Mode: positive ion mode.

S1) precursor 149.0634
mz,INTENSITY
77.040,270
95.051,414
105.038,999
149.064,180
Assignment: Candidate ion formulas, none certain: C6H13O2S+ 0.55. If C6H13O2S+: assigned ions: 105.038 C4H9OS+, 95.051 C6H7O+, 77.040 C6H5+. Retention time: 241 s.

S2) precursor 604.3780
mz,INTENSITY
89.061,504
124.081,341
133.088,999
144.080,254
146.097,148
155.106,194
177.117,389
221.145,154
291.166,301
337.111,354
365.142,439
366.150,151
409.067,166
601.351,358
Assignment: Fragments with one fitting formula: 89.061 C4H9O2+. Often a marker: 89.061 (polyethylene glycol unit); isomers are possible. Retention time: 245 s.

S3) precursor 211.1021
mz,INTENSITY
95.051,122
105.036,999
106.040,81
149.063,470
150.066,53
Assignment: Candidate ion formulas, none certain: C8H19O4S+ 0.17. Retention time: 246 s.

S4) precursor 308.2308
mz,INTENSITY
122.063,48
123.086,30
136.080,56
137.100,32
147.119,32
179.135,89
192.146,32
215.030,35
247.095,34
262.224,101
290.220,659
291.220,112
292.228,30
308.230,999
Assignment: Candidate ion formulas, none certain: C17H30N3O2+ 0.26. Losses from the precursor: H2O to 290.220, CH2O2 to 262.224. Retention time: 253 s.

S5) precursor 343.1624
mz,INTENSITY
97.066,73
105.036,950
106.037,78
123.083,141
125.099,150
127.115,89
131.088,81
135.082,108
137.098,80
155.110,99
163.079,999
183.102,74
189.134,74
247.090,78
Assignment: Fragments with one fitting formula: 137.098 C9H13O+, 123.083 C8H11O+. Retention time: 259 s.

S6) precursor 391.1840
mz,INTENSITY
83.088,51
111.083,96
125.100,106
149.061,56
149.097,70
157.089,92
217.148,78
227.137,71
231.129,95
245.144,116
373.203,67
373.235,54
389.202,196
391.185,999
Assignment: Unknown. Retention time: 263 s.

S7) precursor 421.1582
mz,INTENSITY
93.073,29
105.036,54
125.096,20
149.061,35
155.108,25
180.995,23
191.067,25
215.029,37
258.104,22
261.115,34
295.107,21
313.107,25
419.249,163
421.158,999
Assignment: Best ion formula, uncertain: C23H26NaO6+. Another ion of the same compound would help confirm this. Retention time: 269 s.

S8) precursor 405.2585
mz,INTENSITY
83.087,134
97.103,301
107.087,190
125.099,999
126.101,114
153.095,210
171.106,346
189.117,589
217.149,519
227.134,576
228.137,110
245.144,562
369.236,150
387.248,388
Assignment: Losses from the precursor: H2O to 387.248, 2 H2O to 369.236. Fragments with one fitting formula: 107.087 C8H11+, 97.103 C7H13+, 83.087 C6H11+. Retention time: 281 s.

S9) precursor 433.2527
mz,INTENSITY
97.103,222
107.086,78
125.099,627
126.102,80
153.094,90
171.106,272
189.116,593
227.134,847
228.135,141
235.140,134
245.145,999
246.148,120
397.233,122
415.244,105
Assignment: Losses from the precursor: H2O to 415.244, 2 H2O to 397.233. Fragments with one fitting formula: 97.103 C7H13+. Retention time: 287 s.

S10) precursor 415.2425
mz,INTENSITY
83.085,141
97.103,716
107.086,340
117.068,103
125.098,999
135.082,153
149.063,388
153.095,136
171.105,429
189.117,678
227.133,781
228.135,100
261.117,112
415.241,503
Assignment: Fragments with one fitting formula: 125.098 C8H13O+, 97.103 C7H13+, 83.085 C6H11+. Retention time: 291 s.

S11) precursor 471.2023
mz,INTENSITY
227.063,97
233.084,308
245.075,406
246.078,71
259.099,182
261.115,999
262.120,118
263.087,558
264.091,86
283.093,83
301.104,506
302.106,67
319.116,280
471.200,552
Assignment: C24H32NaO8+; most likely C24H32O8 as [M+Na]+. No structure assigned. A better scan would help confirm this. Retention time: 292 s.
Peaks:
  471.200: precursor
  301.104: C15H18NaO5+ (C9H14O3 lost)
  283.093: C15H16NaO4+ (C9H16O4 lost)
  263.087: C12H16NaO5+
  261.115: C15H17O4+
  259.099: C15H15O4+
  233.084: C13H13O4+

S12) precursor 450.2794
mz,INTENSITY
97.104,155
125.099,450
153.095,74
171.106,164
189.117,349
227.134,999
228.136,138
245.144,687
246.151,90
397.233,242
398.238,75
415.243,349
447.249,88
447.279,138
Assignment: Losses from the precursor: H2O + NH3 to 415.243. Retention time: 293 s.

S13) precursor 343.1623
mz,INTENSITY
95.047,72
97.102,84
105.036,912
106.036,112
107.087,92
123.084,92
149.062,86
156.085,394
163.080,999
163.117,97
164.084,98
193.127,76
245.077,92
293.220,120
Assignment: Fragments with one fitting formula: 107.087 C8H11+, 97.102 C7H13+. Retention time: 295 s.

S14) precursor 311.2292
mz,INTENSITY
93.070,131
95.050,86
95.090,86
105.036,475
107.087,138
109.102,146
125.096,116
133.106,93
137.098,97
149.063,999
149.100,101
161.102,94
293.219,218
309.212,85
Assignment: Losses from the precursor: H2O to 293.219. Fragments with one fitting formula: 109.102 C8H13+, 107.087 C8H11+. Retention time: 295 s.

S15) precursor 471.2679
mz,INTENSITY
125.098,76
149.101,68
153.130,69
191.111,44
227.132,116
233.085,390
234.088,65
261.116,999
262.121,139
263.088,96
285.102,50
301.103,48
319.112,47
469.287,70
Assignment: Best ion formula, uncertain: C26H40NaO6+. Another ion of the same compound would help confirm this. Much of the strong signal is not assigned to this ion. Retention time: 298 s.

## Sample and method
Organism or sample type: Homo sapiens
Mass spectrometer: maXis
Preparation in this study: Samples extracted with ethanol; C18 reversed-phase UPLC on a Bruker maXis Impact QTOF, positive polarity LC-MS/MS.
Material: skin swab
Clinical group: healthy late preterm infant
Method: C18 RP-UPLC maXis Impact positive mode
Tags: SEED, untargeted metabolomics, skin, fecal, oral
